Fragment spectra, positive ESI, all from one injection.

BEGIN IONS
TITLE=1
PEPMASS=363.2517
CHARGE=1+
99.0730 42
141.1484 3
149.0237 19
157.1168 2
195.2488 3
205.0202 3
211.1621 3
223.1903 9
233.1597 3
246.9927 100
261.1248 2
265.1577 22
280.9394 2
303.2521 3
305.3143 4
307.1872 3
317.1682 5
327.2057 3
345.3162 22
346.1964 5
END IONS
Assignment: Ion formula C22H35O4+; adduct and structure open. A better scan would help confirm this. Some main peaks are unassigned, so the spectrum may be mixed. Elutes at 25.6 min.

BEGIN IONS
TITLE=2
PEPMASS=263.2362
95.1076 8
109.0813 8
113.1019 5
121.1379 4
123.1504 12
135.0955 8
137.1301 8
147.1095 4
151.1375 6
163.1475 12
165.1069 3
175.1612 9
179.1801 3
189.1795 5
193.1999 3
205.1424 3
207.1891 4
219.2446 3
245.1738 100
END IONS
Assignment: Tentative composition C18H31O+. A better scan would help confirm this. Some main peaks are unassigned, so the spectrum may be mixed. Elutes at 25.6 min.

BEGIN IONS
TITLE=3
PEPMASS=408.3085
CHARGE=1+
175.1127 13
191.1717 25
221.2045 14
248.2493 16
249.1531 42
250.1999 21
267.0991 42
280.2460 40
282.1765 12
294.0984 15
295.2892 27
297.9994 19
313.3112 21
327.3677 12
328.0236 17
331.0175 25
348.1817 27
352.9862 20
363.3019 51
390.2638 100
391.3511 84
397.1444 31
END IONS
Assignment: Tentative composition C24H42NO4+. Elutes at 25.7 min.

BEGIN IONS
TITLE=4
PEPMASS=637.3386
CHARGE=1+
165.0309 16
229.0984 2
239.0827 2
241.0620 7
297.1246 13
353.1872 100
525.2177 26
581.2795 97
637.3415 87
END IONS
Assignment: Neutral losses: C4H8 to 581.2795. Candidate ion formulas, none certain: C34H55O7P2+ (score 0.60, explains 100%). If right, neutral C34H54O7P2, [M+H]+. If C34H55O7P2+: main product ions: 581.2795 C30H47O7P2+, 525.2177 C26H39O7P2+, 353.1872 C19H30O4P+, 297.1246 C15H22O4P+, 241.0620 C11H14O4P+, 165.0309 C5H10O4P+. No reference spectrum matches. Elutes at 25.8 min.

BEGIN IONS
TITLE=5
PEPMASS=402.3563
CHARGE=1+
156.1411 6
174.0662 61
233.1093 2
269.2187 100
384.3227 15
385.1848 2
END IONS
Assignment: Ion formula C23H48NO4+; adduct and structure open. A better scan would help confirm this. Elutes at 26.0 min.

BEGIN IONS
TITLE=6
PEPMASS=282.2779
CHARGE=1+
95.0854 11 C7H11+
97.0647 4 C6H9O+
97.1010 16 C7H13+
100.0755 7 C5H10NO+
109.1010 9 C8H13+
111.0802 6 C7H11O+
111.1166 12 C8H15+
114.0911 12 C6H12NO+
121.1009 8 C9H13+
123.1165 6 C9H15+
125.0958 6 C8H13O+
128.1066 10 C7H14NO+
135.1165 13 C10H15+
139.1113 5 C9H15O+
142.1222 7 C8H16NO+
149.1321 12 C11H17+
156.1379 5 C9H18NO+
163.1477 8
177.1632 6
247.2412 37 C18H31+
265.2518 34 C18H33O+
282.2784 100 C18H36NO+ (precursor)
END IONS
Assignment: Tentatively the lipid FA 18:1 amide (C18H35NO, [M+H]+). Elutes at 26.1 min.

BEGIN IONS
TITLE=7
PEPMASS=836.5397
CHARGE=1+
341.2565 6
629.4414 3
651.5247 100
695.5247 7 C44H71O6+
738.5669 4
748.7626 4
749.4023 24
793.3844 8
800.4882 2
818.5137 12
END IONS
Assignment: Tentative composition C46H79NO10P+. Likely class: Glycerophospholipids. Elutes at 26.1 min.

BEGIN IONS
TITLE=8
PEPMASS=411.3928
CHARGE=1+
142.1587 32 C9H20N+
154.1587 2
172.1692 15 C10H22NO+
184.1691 36 C11H22NO+
282.2423 78 C17H32NO2+
313.3207 100 C19H41N2O+
END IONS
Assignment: Likely formula C25H50N2O2 ([M+H]+, ion C25H51N2O2+). Likely class: Fatty Acyls. Elutes at 26.1 min.

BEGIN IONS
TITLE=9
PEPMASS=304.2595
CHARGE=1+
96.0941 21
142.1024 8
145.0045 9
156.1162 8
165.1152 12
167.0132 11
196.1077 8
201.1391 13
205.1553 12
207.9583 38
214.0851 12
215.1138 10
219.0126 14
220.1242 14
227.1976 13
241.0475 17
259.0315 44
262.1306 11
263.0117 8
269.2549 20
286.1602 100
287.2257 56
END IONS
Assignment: Ion formula C18H35NNaO+; adduct and structure open. This ion alone may not settle the call. Elutes at 26.3 min.

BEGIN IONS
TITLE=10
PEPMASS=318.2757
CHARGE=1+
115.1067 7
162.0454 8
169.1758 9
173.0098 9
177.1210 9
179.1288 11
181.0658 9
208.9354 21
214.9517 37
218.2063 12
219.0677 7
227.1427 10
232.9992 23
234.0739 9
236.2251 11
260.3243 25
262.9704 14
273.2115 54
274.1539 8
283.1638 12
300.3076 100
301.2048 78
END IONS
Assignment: Tentative composition C19H37NNaO+. A better scan would help confirm this. Elutes at 26.7 min.

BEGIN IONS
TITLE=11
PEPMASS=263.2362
93.0698 2 C7H9+
95.0854 15 C7H11+
97.1010 2 C7H13+
107.0853 3 C8H11+
109.1010 14 C8H13+
119.0853 3 C9H11+
121.1009 5 C9H13+
123.1166 11 C9H15+
133.1009 4 C10H13+
135.1165 5 C10H15+
137.1321 6 C10H17+
147.1165 5 C11H15+
149.1322 5 C11H17+
151.1115 2 C10H15O+
151.1479 4 C11H19+
161.1321 4 C12H17+
163.1477 4 C12H19+
165.1633 4 C12H21+
175.1476 4 C13H19+
189.1633 2 C14H21+
245.2257 23 C18H29+
263.2364 100 C18H31O+ (precursor)
END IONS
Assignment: Ion formula C18H31O+; adduct and structure open. Likely class: Fatty Acyls. Elutes at 26.8 min.

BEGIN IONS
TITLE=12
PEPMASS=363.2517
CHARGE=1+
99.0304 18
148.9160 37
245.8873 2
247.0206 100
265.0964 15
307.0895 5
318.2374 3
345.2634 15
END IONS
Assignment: Ion formula C22H35O4+; adduct and structure open. A better scan would help confirm this. Some main peaks are unassigned, so the spectrum may be mixed. Elutes at 26.8 min.

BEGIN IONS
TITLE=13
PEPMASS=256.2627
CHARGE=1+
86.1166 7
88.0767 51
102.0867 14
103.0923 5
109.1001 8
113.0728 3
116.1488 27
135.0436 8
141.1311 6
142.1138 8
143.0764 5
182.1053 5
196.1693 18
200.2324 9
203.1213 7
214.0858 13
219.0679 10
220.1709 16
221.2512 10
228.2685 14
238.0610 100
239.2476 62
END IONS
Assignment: Neutral losses: CO to 228.2685. No formula scored well. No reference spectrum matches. Elutes at 26.8 min.

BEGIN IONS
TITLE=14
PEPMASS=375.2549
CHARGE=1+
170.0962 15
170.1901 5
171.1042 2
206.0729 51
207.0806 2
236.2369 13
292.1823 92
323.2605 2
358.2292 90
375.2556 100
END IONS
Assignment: Neutral losses: NH3 to 358.2292. By mass alone: 170.1901 C11H24N+, 170.0962 C12H12N+. Candidate ion formulas, none certain: C23H36ClN2+ (score 0.26, explains 98%). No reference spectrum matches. Elutes at 26.9 min.

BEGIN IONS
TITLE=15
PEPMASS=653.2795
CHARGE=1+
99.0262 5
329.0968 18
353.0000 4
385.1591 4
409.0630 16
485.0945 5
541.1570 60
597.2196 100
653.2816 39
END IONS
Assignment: Neutral losses: C4H8 to 597.2196. Candidate ion formulas, none certain: C36H42N2NaO8+ (score 0.09, explains 95%). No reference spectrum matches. Elutes at 26.9 min.

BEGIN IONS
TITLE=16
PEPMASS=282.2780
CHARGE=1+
95.0855 11 C7H11+
97.0648 4 C6H9O+
97.1012 16 C7H13+
100.0756 7 C5H10NO+
109.1011 9 C8H13+
111.0804 6 C7H11O+
111.1168 11 C8H15+
114.0912 12 C6H12NO+
121.1011 8 C9H13+
123.1167 6 C9H15+
125.0960 6 C8H13O+
128.1068 10 C7H14NO+
135.1167 13 C10H15+
139.1115 5 C9H15O+
142.1224 7 C8H16NO+
149.1324 12 C11H17+
156.1382 5 C9H18NO+
163.1479 8
177.1635 5
247.2417 39 C18H31+
265.2523 32 C18H33O+
282.2788 100 C18H36NO+ (precursor)
END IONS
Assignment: Tentatively the lipid FA 18:1 amide (C18H35NO, [M+H]+). Elutes at 27.2 min.

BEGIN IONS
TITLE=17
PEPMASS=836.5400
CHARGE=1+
341.3467 2
552.1646 2
651.5590 100
652.2439 5
695.5186 5
713.5477 3
738.6584 8
749.4468 22
777.5649 4
793.5393 5 C45H78O9P+
800.6411 3
818.5101 12 C46H75O10P+•
END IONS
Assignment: Ion formula C46H79NO10P+; adduct and structure open. Likely class: Glycerophospholipids. A better scan would help confirm this. Elutes at 27.2 min.

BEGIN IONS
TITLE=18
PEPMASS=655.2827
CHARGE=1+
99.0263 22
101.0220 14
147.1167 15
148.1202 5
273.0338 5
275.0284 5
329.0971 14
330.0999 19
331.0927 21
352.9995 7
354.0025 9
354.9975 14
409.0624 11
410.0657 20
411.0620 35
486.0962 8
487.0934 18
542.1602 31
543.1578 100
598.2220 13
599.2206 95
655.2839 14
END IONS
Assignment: Neutral losses: C4H8 to 599.2206. By mass alone: 147.1167 C11H15+. No formula scored well. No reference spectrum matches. Elutes at 27.3 min.

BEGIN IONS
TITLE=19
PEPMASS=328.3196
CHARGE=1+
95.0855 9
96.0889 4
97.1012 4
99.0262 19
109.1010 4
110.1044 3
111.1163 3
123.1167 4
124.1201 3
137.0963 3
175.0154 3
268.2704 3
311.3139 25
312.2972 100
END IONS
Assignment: Tentative composition C20H42NO2+. Some main peaks are unassigned, so the spectrum may be mixed. Elutes at 27.3 min.

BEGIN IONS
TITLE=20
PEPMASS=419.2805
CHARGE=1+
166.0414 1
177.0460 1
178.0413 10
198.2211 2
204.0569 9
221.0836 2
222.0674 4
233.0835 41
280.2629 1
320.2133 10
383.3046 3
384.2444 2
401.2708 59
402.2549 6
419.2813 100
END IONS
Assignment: Neutral losses: NH3 to 402.2549, H2O to 401.2708. Candidate ion formulas, none certain: C25H40ClN2O+ (score 0.55, explains 98%). If right, neutral C25H39ClN2O, [M+H]+. If C25H40ClN2O+: main product ions: 402.2549 C25H37ClNO+, 401.2708 C25H38ClN2+, 383.3046 C25H39N2O+, 320.2133 C20H31ClN+, 233.0835 C13H14ClN2+, 222.0674 C12H13ClNO+, 204.0569 C12H11ClN+, 178.0413 C10H9ClN+. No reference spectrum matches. Elutes at 27.3 min.

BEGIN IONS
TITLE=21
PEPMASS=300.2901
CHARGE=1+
98.8841 37
103.9521 44
112.0171 40
282.2794 70 C18H36NO+
283.2616 100 C18H35O2+
END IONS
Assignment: Tentative composition C18H38NO2+. A better scan would help confirm this. Elutes at 27.4 min.

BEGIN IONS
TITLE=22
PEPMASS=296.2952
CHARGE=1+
95.0855 9 C7H11+
97.1011 10 C7H13+
100.0757 4 C5H10NO+
109.1011 8 C8H13+
111.0803 4 C7H11O+
111.1167 8 C8H15+
114.0912 8 C6H12NO+
121.1010 8 C9H13+
123.1166 6 C9H15+
125.0959 4 C8H13O+
128.1068 8 C7H14NO+
135.1167 11 C10H15+
142.1222 5 C8H16NO+
149.1322 9 C11H17+
153.1270 4 C10H17O+
156.1380 4 C9H18NO+
163.1479 6
177.1635 5
261.2572 16 C19H33+
279.2312 5
279.2677 14 C19H35O+
296.2944 100 C19H38NO+ (precursor)
END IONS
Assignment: Likely formula C19H37NO ([M+H]+, ion C19H38NO+). Likely class: Fatty Acyls. Elutes at 27.5 min.

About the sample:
Species: Mus musculus
Acquired on: LTQ Orbitrap Velos
Study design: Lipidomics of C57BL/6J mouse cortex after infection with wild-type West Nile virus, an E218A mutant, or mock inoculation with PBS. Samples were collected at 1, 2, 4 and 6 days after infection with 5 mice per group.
This injection: strain: C57BL/6J; treatment: mock (PBS); time: 1 days; method: LC-MS/MS lipidomics, positive mode, C18 150 mm; material: brain cortex; extract: MPLEx chloroform/methanol, lipid phase
Project: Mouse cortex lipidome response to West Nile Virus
Tags: omics, lipidomics, WNV
MassIVE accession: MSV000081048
